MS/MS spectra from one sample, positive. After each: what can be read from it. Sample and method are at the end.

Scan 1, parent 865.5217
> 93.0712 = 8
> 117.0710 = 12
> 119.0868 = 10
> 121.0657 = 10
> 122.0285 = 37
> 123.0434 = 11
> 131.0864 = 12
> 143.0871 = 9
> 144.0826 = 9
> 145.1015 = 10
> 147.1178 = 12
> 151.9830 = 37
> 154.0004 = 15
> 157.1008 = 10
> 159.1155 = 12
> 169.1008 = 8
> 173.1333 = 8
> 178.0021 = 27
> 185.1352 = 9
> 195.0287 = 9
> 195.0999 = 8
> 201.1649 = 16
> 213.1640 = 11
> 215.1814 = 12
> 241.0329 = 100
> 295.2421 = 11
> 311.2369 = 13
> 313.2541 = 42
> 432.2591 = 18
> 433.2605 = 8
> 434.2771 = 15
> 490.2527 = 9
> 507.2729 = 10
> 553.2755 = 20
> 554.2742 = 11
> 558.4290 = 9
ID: Small ions: 173.1333 C13H17+, 147.1178 C11H15+, 145.1015 C11H13+, 131.0864 C10H11+, 121.0657 C8H9O+. Retention 9.9 min.

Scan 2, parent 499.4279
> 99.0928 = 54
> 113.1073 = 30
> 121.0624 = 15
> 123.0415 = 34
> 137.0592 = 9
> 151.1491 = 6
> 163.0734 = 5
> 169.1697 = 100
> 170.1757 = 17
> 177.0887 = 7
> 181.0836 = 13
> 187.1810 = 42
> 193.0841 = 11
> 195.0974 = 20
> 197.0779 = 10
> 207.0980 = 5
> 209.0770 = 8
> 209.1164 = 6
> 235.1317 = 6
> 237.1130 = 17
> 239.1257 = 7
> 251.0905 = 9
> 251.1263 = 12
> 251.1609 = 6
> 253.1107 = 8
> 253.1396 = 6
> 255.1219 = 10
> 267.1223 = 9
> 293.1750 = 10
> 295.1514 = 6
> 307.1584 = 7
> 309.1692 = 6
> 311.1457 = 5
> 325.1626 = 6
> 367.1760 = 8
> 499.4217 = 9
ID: Small ions: 151.1491 C11H19+, 113.1073 C6H13N2+. Retention 10.0 min.

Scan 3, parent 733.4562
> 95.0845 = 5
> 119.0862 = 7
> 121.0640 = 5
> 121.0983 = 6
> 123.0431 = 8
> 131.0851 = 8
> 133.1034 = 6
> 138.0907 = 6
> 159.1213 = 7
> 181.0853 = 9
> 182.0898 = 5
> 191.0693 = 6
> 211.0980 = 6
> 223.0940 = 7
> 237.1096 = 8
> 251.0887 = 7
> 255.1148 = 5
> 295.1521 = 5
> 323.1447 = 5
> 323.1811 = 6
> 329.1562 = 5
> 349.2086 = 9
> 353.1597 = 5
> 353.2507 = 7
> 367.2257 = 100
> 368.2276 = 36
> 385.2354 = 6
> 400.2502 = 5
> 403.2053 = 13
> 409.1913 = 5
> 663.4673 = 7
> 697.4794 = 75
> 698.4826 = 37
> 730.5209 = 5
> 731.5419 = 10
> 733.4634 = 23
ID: Neutral losses: HCl to 697.4794. Small ions: 119.0862 C9H11+. Retention 10.0 min.

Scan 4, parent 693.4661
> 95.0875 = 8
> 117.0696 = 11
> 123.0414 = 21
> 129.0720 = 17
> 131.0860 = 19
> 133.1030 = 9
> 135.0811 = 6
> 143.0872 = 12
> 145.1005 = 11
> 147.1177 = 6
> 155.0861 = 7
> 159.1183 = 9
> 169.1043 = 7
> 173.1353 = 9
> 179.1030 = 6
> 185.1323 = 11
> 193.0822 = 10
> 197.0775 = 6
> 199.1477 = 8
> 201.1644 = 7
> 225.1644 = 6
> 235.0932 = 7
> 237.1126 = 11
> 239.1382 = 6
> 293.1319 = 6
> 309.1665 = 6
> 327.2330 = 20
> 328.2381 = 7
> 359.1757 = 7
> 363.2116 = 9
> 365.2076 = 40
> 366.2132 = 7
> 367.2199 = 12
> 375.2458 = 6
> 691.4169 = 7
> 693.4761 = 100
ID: Small ions: 155.0861 C12H11+, 147.1177 C11H15+, 135.0811 C9H11O+, 131.0860 C10H11+. Retention 10.0 min.

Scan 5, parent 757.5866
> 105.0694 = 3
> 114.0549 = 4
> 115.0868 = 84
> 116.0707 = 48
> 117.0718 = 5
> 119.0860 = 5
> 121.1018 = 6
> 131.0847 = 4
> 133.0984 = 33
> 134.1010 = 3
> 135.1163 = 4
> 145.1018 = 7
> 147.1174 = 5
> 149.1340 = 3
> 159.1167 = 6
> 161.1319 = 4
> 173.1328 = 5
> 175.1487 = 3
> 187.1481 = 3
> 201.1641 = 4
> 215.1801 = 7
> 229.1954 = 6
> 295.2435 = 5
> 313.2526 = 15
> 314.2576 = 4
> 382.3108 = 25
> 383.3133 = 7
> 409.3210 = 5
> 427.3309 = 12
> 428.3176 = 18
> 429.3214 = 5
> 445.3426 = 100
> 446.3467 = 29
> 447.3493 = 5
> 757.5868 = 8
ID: Small ions: 147.1174 C11H15+, 145.1018 C11H13+, 121.1018 C9H13+, 119.0860 C9H11+, 116.0707 C5H10NO2+, 115.0868 C5H11N2O+. Retention 10.1 min.

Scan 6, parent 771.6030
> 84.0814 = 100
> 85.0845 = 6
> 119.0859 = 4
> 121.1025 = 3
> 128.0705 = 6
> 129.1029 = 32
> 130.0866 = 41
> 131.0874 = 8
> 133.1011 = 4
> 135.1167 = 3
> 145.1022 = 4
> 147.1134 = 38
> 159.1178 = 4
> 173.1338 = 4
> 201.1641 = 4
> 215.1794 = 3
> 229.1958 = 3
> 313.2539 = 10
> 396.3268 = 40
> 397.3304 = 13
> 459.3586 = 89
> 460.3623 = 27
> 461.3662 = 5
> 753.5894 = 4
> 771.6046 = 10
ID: Small ions: 147.1134 C6H15N2O2+, 130.0866 C6H12NO2+, 129.1029 C6H13N2O+, 84.0814 C5H10N+. Commonly read as 84.0814 (lysine or pipecolate immonium), though other structures fit. Retention 10.2 min.

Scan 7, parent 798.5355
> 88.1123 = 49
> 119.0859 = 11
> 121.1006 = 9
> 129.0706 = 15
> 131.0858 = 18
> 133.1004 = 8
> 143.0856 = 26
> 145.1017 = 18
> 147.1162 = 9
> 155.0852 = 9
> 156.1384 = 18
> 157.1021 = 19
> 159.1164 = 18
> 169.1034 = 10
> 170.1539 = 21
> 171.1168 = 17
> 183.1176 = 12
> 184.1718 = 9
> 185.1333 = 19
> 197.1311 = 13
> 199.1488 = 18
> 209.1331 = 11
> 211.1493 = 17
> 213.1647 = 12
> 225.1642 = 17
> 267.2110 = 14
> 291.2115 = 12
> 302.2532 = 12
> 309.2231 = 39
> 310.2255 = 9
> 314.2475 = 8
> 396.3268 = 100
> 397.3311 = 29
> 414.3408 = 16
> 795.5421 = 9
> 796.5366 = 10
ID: Small ions: 171.1168 C13H15+, 157.1021 C12H13+, 156.1384 C9H18NO+, 145.1017 C11H13+, 143.0856 C11H11+, 131.0858 C10H11+, 129.0706 C10H9+, 119.0859 C9H11+, 88.1123 C5H14N+. Retention 11.6 min.

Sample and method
MS platform: maXis
Sample: method: LC-MS/MS positive mode, maXis Q-ToF; material: synthetic N-acyl amide mixture from C22:5 fatty acid; run type: standard
Study: Synthetic mixtures of acyl amides
